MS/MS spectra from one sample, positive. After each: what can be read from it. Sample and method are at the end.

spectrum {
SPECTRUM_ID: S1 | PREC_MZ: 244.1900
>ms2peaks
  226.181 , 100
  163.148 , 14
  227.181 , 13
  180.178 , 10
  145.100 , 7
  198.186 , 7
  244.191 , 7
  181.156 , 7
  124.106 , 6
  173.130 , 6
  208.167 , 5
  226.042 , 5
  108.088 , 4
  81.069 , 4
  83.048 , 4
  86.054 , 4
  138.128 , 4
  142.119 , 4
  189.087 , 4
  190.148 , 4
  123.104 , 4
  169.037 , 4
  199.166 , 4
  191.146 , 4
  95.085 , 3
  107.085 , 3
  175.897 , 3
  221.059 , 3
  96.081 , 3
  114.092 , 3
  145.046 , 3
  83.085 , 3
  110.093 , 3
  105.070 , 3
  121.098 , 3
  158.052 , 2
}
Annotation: Ion formula C13H26NO3+; adduct and structure open. This scan alone may not settle the call. Elutes at 5.7 min.

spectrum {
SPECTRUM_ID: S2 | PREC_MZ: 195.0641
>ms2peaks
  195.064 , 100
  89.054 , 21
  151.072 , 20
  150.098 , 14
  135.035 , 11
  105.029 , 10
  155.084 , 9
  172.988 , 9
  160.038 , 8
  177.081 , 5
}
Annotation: Ion formula C10H11O4+; adduct and structure open. This scan alone may not settle the call. Elutes at 5.7 min.

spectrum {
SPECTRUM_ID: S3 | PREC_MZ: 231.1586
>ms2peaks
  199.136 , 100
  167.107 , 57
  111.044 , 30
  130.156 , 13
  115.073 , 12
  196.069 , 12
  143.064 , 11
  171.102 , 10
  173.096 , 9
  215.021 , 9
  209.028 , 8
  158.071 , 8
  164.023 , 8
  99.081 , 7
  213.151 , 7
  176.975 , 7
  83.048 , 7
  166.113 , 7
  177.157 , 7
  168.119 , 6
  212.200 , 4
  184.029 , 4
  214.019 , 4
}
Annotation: Ion C12H23O4+, likely [M+H]+ of C12H22O4; structure open. Some main peaks are unassigned, so the spectrum may be mixed. Elutes at 5.7 min.

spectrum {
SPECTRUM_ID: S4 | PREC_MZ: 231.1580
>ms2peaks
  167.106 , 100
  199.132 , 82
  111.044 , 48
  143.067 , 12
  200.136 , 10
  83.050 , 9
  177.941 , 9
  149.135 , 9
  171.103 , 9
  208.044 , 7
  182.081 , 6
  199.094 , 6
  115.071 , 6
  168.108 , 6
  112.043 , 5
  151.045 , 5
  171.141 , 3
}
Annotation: Ion C12H23O4+, likely [M+H]+ of C12H22O4; structure open. Elutes at 5.7 min.
Peak formulas, by exact mass: 199.132 = C11H19O3+ (CH4O lost) | 167.106 = C10H15O2+ (C2H8O2 lost) | 111.044 = C6H7O2+

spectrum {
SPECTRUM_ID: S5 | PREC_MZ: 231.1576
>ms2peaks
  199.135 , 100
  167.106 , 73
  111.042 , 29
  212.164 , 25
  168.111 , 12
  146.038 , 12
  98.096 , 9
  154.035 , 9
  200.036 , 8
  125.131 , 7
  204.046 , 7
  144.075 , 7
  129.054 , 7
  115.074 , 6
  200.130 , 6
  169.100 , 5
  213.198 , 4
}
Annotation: Ion formula C12H23O4+; adduct and structure open. This scan alone may not settle the call. Elutes at 5.8 min.

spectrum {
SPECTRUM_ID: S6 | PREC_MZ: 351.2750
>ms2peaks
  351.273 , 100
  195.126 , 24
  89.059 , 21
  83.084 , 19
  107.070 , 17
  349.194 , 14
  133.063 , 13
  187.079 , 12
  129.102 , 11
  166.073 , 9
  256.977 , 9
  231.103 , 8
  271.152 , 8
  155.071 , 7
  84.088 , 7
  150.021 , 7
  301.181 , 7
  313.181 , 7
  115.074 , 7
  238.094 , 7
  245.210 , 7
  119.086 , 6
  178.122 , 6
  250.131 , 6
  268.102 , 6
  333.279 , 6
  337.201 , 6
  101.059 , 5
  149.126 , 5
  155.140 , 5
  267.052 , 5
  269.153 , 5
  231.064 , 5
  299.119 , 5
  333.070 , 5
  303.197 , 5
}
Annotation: By mass alone: 129.102 C6H13N2O+, 107.070 C4H11O3+, 101.059 C5H9O2+, 89.059 C4H9O2+, 83.084 C6H11+. No confident formula. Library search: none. Elutes at 5.8 min.

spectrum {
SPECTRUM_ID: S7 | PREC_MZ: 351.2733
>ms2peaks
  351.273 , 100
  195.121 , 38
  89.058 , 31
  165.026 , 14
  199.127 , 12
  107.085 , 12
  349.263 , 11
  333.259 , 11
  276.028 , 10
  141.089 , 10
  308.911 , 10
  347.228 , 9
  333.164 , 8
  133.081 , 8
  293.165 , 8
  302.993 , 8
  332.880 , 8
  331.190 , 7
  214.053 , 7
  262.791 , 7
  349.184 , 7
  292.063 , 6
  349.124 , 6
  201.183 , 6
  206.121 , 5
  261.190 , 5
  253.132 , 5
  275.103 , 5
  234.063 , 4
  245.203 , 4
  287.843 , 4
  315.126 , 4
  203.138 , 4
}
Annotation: Ion formula probably C18H39O6+. Elutes at 5.8 min.

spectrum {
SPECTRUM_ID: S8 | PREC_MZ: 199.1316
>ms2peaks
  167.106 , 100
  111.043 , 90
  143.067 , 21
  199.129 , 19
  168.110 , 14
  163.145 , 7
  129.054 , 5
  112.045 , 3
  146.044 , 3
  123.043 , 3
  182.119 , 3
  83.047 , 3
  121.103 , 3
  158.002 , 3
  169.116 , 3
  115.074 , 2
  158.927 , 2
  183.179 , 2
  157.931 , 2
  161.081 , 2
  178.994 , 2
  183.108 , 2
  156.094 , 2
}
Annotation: Ion formula probably C11H19O3+. Possibly formed in the source. Elutes at 5.8 min.
Peak formulas, by exact mass: 199.129 = C11H19O3+ precursor | 167.106 = C10H15O2+ (CH4O lost) | 129.054 = C6H9O3+ (C5H10 lost) | 111.043 = C6H7O2+ (C5H12O lost)

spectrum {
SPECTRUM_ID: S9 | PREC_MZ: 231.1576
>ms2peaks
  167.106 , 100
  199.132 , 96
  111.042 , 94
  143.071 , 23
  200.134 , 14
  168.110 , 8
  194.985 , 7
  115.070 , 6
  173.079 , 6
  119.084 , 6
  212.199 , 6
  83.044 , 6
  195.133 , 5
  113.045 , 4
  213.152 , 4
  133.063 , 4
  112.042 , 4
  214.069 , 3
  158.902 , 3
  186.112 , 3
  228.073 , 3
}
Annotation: Ion C12H23O4+, likely [M+H]+ of C12H22O4; structure open. Elutes at 5.8 min.
Peak formulas, by exact mass: 199.132 = C11H19O3+ (CH4O lost) | 173.079 = C8H13O4+ (C4H10 lost) | 167.106 = C10H15O2+ (C2H8O2 lost) | 119.084 = C9H11+ | 111.042 = C6H7O2+

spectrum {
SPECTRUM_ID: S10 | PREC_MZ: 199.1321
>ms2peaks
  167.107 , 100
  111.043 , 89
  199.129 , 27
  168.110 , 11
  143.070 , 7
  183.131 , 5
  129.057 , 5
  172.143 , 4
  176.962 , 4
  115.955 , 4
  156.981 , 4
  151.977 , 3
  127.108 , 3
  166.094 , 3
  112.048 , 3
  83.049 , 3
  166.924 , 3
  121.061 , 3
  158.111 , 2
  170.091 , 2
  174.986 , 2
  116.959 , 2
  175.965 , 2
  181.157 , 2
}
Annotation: Ion formula probably C11H19O3+. Possibly formed in the source. Elutes at 5.8 min.

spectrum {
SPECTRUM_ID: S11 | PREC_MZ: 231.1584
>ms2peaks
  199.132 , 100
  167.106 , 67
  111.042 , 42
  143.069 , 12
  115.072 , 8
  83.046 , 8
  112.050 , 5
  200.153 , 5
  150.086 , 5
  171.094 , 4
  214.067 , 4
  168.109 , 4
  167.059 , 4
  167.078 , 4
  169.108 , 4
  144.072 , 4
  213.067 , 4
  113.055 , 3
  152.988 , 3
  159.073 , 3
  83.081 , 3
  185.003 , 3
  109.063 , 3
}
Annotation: Ion C12H23O4+, likely [M+H]+ of C12H22O4; structure open. This scan alone may not settle the call. Elutes at 5.8 min.
Peak formulas, by exact mass: 199.132 = C11H19O3+ (CH4O lost) | 167.106 = C10H15O2+ (C2H8O2 lost) | 143.069 = C7H11O3+ (C5H12O lost)

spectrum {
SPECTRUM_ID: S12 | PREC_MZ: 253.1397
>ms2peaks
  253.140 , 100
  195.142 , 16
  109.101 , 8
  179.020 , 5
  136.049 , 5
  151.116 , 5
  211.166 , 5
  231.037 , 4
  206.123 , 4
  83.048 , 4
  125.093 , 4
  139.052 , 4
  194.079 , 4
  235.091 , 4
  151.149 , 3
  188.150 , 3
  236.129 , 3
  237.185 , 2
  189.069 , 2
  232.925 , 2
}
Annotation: Ion formula probably C12H22NaO4+. This ion alone may not settle the call. Elutes at 5.9 min.

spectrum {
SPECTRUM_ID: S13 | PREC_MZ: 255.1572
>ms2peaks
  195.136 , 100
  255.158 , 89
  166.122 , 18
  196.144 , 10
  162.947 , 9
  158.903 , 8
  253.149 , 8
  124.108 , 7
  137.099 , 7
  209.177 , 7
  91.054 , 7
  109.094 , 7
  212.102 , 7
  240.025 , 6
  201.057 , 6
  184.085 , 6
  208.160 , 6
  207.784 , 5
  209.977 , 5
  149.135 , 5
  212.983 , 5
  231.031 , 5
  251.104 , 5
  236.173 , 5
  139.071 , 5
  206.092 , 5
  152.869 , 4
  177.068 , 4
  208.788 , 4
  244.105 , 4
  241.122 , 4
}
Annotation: Ion formula probably C14H23O4+. This scan alone may not settle the call. Elutes at 5.9 min.
Peak formulas, by exact mass: 255.158 = C14H23O4+ precursor | 195.136 = C12H19O2+ (C2H4O2 lost) | 91.054 = C7H7+

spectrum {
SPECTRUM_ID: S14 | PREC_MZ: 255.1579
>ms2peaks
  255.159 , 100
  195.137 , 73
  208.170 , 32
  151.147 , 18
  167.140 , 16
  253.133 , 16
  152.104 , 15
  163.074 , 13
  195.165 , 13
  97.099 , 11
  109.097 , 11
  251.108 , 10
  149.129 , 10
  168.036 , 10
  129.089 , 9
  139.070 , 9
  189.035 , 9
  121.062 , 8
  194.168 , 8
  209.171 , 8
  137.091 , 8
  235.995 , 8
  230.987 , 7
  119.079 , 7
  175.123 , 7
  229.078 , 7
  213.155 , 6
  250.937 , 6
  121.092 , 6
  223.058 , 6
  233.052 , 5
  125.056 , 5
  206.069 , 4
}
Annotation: Ion formula probably C14H23O4+. This scan alone may not settle the call. Elutes at 5.9 min.

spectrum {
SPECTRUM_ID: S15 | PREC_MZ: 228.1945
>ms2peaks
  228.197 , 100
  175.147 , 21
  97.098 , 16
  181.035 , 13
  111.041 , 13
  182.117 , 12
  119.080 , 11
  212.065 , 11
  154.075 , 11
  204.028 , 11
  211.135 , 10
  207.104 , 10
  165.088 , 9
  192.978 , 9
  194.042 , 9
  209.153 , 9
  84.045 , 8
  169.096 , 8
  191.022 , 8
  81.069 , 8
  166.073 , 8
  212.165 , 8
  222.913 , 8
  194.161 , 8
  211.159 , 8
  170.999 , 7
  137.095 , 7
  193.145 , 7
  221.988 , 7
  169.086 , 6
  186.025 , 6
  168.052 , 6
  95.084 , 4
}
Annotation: By mass alone: 81.069 C6H9+. No confident formula. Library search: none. Elutes at 5.9 min.

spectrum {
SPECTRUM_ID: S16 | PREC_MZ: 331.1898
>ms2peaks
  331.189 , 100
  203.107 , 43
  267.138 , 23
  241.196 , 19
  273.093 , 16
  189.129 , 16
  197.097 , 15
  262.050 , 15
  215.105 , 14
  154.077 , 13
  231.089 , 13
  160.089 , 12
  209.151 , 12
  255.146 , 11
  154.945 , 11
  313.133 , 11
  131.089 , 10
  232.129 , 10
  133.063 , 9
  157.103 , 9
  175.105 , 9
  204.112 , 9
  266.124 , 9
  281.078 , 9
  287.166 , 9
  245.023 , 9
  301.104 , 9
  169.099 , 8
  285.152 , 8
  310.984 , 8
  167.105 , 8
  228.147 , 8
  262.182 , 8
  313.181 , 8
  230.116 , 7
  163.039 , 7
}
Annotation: Ion formula probably C20H27O4+. Elutes at 5.9 min.

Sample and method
Study organism: Sediment community
Instrument: maXis
Sample metadata: extract: methanol; method: maXis; material: sediment extract
Data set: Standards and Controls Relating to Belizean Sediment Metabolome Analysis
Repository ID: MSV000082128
